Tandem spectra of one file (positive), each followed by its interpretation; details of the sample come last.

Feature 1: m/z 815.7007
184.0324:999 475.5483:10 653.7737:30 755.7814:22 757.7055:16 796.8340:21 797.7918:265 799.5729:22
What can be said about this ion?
Tentative composition C47H96N2O6P+. Retention time: 24.8 min.

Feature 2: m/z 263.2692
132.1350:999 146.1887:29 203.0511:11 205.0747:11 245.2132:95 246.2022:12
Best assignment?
Tentative composition C14H35N2O2+. This scan alone may not settle the call. Retention time: 24.7 min.

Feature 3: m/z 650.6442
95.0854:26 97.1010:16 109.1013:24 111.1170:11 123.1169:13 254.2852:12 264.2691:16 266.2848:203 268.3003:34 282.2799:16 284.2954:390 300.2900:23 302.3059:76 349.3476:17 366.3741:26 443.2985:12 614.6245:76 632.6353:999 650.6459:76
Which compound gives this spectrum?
Tentatively the lipid Cer 42:1;O2 (C42H83NO3, [M+H]+). (p = 0.67). Retention time: 24.8 min.
Peak formulas, by exact mass: 650.6459 C42H84NO3+ precursor; 632.6353 C42H82NO2+; 614.6245 C42H80NO+; 302.3059 C18H40NO2+; 284.2954 C18H38NO+; 266.2848 C18H36N+

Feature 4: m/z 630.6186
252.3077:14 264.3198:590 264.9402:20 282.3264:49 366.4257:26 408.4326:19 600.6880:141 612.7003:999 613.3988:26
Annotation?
Tentative composition C42H80NO2+. This scan alone may not settle the call. Much of the strong signal is not assigned to this ion. Retention time: 24.5 min.

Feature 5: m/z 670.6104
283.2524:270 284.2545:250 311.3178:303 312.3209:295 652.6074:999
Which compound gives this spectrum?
Tentative composition C42H81NNaO3+. This ion alone may not settle the call. Retention time: 24.7 min.

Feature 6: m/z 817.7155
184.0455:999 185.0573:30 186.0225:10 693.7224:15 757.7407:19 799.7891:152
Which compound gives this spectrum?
Tentative composition C47H98N2O6P+. This scan alone may not settle the call. Retention time: 24.6 min.

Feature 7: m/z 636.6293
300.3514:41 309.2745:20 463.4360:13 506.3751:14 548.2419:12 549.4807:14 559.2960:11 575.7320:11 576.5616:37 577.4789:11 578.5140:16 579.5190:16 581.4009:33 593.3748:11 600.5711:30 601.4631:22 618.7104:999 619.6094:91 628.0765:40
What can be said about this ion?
Tentative composition C41H82NO3+. This scan alone may not settle the call. Retention time: 24.9 min.

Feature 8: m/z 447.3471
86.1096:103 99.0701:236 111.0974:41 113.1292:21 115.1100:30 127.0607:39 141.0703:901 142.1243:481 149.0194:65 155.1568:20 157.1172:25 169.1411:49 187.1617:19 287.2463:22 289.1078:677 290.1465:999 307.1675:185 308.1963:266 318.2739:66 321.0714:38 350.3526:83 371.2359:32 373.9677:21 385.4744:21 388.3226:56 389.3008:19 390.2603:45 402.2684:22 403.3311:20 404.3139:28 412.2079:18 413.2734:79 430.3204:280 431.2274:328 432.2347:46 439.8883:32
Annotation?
Tentative composition C28H47O4+. This scan alone may not settle the call. Much of the strong signal is not assigned to this ion. Retention time: 25.0 min.

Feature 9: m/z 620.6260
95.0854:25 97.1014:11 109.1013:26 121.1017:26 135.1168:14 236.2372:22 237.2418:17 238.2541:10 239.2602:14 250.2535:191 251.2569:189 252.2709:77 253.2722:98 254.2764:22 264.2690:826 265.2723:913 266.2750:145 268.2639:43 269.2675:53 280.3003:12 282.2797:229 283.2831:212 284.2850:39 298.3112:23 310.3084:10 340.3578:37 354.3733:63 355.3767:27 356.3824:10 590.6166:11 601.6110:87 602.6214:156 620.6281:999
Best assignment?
Tentative composition C41H80NO2+. The selected precursor is its M+2 isotope peak. Retention time: 25.0 min.

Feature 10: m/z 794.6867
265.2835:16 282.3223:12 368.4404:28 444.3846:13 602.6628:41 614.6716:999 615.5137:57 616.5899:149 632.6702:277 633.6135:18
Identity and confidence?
C48H92NO7+; most likely C48H93NO8 as [M+H-H2O]+. No structure assigned. Likely class: Sphingolipids. This scan alone may not settle the call. (p = 0.91). Retention time: 24.4 min.
Peak formulas, by exact mass: 632.6702 C43H86NO+; 616.5899 C37H78NO5+; 602.6628 C42H84N+

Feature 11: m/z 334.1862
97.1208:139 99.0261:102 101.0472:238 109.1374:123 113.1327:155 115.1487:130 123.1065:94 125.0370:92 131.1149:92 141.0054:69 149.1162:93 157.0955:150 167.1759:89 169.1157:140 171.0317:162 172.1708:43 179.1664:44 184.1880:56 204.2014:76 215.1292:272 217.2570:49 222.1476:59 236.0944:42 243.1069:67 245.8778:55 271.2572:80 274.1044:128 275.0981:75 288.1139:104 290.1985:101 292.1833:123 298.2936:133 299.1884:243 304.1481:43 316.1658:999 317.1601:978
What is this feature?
Precursor loses NH3 to 317.1601. Low-mass fragments fit 115.1487 C8H19+, 113.1327 C8H17+. Retention time: 25.0 min.

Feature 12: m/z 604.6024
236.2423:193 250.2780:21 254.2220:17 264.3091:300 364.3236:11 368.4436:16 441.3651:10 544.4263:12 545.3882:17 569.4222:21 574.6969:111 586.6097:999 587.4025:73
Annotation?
Tentative composition C40H78NO2+. Much of the strong signal is not assigned to this ion. Retention time: 24.7 min.

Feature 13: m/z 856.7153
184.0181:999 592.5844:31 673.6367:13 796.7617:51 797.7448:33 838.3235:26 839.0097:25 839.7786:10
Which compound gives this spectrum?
Tentative composition C50H99NO7P+. This scan alone may not settle the call. Much of the strong signal is not assigned to this ion. Retention time: 24.8 min.

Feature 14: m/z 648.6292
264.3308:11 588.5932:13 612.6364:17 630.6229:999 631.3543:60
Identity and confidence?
Tentative composition C42H82NO3+. Retention time: 24.5 min.

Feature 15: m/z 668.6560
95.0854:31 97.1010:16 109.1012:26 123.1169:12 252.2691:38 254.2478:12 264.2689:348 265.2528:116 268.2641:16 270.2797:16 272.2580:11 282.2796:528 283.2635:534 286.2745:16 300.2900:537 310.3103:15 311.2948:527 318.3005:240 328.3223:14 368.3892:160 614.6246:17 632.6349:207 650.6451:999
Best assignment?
Probably Cer 42:0;O3, C42H85NO4, as [M+H]+. (p = 0.75). Retention time: 24.9 min.
Peak formulas, by exact mass: 650.6451 C42H84NO3+; 632.6349 C42H82NO2+; 368.3892 C24H50NO+; 318.3005 C18H40NO3+; 311.2948 C20H39O2+; 300.2900 C18H38NO2+; 283.2635 C18H35O2+; 282.2796 C18H36NO+; 265.2528 C18H33O+; 264.2689 C18H34N+

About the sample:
Sample origin: Homo sapiens
Instrument: LTQ Velos ETD
Method: LC-MS/MS lipidomics positive mode
Material: blood plasma
Clinical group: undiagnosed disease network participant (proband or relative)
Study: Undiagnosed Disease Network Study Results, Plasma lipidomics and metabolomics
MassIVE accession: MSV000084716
